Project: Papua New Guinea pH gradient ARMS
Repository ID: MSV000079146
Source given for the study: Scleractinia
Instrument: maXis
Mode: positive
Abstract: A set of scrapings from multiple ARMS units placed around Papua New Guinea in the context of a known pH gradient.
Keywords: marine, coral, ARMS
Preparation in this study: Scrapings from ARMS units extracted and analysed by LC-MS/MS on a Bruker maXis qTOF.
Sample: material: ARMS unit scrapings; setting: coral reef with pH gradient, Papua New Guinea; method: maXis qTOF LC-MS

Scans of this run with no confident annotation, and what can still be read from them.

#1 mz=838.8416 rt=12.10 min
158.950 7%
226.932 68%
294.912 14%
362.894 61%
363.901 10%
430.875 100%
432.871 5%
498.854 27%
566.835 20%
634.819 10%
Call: Probably not a sample metabolite as such: salt cluster ion, C12H12O24Na13+. This scan alone may not settle the call. (p = 0.69)

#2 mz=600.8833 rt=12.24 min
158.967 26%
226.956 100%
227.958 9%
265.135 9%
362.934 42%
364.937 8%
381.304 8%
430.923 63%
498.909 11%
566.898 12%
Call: Likely inorganic or metal-containing ion. This scan alone may not settle the call. (p = 0.78)

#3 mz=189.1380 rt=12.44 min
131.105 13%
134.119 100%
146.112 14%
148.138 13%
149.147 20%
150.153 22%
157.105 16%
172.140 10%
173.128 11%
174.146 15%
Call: Ion formula probably C12H17N2+. This scan alone may not settle the call. Some main peaks are unassigned, so the spectrum may be mixed.

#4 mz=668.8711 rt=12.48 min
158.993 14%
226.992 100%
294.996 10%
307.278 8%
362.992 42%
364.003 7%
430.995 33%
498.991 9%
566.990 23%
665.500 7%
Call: Likely inorganic or metal-containing ion. This scan alone may not settle the call. (p = 0.75)

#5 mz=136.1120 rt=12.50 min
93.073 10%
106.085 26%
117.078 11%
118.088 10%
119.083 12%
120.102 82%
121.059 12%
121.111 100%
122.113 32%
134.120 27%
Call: Ion formula probably C9H14N+. Some main peaks are unassigned, so the spectrum may be mixed.

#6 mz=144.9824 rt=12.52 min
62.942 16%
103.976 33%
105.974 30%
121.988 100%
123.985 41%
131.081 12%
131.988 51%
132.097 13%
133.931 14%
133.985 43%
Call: Likely inorganic or metal-containing ion. This scan alone may not settle the call. (p = 0.63)

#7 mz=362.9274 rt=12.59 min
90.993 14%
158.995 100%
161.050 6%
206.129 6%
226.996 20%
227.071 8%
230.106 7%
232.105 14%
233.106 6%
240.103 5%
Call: Likely inorganic or metal-containing ion. This scan alone may not settle the call. (p = 0.76)

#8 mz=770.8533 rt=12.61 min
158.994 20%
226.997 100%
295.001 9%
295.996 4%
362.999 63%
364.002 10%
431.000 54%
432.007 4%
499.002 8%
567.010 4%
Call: Probably not a sample metabolite as such: salt cluster ion, C11H7O18F6Na10+. This scan alone may not settle the call. (p = 0.88)
